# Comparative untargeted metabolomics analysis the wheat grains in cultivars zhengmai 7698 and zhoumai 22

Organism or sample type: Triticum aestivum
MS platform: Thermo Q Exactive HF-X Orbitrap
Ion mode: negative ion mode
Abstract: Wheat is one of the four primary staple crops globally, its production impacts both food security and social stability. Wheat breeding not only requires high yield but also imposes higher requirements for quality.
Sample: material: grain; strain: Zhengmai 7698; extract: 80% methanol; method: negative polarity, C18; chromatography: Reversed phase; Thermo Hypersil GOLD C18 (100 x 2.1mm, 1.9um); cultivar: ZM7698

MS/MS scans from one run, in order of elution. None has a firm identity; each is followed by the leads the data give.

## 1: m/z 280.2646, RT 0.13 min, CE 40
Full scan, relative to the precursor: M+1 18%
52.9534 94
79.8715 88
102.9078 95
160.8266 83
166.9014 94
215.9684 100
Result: Ion formula probably C18H34NO-. Much of the strong signal is not assigned to this ion.

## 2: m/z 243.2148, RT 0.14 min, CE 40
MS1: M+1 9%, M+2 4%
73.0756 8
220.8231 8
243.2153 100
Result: Ion formula probably C15H29O2-. What was isolated is the M+2 isotope of that ion.

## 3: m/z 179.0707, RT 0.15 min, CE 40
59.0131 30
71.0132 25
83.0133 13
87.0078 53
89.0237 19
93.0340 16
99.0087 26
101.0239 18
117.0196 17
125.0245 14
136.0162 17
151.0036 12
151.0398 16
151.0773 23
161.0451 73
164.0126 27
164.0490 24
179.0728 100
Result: Unknown. The spectrum may be mixed.

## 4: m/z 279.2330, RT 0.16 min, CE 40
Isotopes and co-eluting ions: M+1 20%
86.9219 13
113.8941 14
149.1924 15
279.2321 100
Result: Ion formula probably C18H31O2-.

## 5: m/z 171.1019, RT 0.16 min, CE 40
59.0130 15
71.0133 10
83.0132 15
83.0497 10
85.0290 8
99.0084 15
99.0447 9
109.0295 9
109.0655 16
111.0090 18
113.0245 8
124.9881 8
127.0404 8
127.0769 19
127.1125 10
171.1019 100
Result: Ion formula probably C9H15O3-. Confidence 0.88. The spectrum may be mixed.
Peak assignments: m/z 171.1019 precursor; m/z 127.1125 C8H15O-; m/z 113.0245 C5H5O3-; m/z 109.0655 C7H9O-; m/z 109.0295 C6H5O2-; m/z 99.0447 C5H7O2-; m/z 99.0084 C4H3O3-; m/z 85.0290 C4H5O2-; m/z 83.0497 C5H7O-; m/z 83.0132 C4H3O2-; m/z 71.0133 C3H3O2-; m/z 59.0130 C2H3O2-

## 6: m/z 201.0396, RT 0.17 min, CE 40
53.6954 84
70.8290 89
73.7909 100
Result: Ion formula probably C8H9O6-. Another ion of the same compound would help confirm this. Much of the strong signal is not assigned to this ion. The spectrum may be mixed.

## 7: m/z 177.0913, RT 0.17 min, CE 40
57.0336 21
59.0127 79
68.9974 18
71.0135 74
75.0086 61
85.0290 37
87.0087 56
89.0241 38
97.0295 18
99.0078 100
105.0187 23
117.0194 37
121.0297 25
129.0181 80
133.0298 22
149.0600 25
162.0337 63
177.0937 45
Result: No annotation. The spectrum may be mixed.

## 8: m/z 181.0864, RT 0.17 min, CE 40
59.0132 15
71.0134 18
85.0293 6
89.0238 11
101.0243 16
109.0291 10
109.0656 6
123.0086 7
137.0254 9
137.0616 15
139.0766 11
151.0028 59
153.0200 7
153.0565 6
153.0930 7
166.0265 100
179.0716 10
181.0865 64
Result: Not annotated. The spectrum may be mixed.

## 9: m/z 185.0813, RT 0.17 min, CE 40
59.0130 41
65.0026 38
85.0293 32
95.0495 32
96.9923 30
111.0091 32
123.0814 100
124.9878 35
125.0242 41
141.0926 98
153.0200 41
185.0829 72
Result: Ion formula probably C9H13O4-. Confidence 0.51. The spectrum may be mixed.
Peak assignments: m/z 125.0242 C6H5O3-; m/z 123.0814 C8H11O-; m/z 96.9923 C4HO3-; m/z 95.0495 C6H7O-; m/z 85.0293 C4H5O2-; m/z 65.0026 C4HO-; m/z 59.0130 C2H3O2-

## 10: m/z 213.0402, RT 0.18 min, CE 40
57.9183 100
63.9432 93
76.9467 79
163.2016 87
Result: Ion formula probably C9H9O6-. The spectrum may be mixed.

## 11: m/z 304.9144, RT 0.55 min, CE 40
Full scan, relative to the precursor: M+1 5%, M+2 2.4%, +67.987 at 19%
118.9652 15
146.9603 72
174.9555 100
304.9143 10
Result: Likely inorganic or metal-containing ion. Confidence 0.80.

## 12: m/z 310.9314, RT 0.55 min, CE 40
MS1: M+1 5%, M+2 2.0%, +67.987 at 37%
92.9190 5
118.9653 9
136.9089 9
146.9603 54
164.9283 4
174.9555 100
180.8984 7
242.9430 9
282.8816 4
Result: Likely inorganic or metal-containing ion. Confidence 0.80.

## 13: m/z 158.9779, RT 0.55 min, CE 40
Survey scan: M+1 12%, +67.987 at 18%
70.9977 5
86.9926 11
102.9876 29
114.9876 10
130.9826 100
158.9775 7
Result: Likely magnesium adduct ion: MgC3H3O6-. Confidence 0.86.

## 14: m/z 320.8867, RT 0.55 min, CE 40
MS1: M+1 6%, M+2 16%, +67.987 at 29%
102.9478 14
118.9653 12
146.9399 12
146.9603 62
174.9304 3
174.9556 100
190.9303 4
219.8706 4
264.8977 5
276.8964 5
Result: Likely inorganic or metal-containing ion. Confidence 0.80.

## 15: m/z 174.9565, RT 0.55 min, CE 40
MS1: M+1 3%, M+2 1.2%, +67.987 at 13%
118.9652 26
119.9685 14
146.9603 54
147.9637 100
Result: Likely inorganic or metal-containing ion. Confidence 0.80.

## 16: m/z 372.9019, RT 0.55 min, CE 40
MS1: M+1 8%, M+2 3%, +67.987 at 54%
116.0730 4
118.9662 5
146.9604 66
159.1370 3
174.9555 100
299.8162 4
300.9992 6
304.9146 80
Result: Likely inorganic or metal-containing ion. Confidence 0.80.

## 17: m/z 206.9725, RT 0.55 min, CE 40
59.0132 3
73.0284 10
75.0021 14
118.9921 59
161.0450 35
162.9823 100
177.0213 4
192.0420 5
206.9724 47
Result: Mass differences fit CO2 to 162.9823. The spectrum may be mixed.

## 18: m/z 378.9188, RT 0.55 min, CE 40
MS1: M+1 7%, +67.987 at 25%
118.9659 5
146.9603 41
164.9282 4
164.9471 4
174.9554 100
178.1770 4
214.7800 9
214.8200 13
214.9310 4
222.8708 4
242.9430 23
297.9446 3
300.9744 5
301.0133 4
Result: Likely inorganic or metal-containing ion. Confidence 0.80.

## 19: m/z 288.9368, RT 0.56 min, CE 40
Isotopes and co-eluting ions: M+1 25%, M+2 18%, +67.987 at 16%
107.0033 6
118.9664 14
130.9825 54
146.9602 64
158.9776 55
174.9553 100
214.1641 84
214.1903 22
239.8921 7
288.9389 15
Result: Likely inorganic or metal-containing ion. Confidence 0.80.

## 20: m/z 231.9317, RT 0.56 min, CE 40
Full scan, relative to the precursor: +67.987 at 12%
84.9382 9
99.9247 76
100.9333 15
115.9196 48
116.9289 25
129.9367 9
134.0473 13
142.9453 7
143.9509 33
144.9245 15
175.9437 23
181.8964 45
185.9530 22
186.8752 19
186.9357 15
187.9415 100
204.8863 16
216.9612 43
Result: Likely inorganic or metal-containing ion. Confidence 0.80.

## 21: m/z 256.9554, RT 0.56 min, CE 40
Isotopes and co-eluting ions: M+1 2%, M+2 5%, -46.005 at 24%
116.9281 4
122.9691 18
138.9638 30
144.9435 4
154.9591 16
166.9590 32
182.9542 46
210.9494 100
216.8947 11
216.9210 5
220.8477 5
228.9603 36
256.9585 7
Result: Likely inorganic or metal-containing ion. Confidence 0.80.

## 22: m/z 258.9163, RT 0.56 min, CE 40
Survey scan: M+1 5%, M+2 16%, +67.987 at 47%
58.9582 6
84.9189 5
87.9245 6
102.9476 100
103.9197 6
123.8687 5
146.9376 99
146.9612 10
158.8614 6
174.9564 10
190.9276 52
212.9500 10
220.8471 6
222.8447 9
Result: Likely inorganic or metal-containing ion. Confidence 0.80.

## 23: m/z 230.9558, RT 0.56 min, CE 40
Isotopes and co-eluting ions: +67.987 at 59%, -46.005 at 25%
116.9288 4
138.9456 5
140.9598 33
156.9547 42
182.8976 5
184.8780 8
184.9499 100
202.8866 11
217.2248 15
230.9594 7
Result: Likely inorganic or metal-containing ion. Confidence 0.80.

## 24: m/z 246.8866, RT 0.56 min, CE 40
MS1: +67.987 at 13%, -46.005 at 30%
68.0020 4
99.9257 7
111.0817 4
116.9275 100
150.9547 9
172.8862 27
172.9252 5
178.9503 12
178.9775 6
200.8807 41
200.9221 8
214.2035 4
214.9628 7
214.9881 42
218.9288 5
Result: Likely inorganic or metal-containing ion. Confidence 0.80.

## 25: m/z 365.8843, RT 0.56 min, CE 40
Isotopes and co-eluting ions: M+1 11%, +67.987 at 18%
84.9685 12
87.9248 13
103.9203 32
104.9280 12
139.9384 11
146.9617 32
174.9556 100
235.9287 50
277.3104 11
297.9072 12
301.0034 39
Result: Likely inorganic or metal-containing ion. Confidence 0.80.
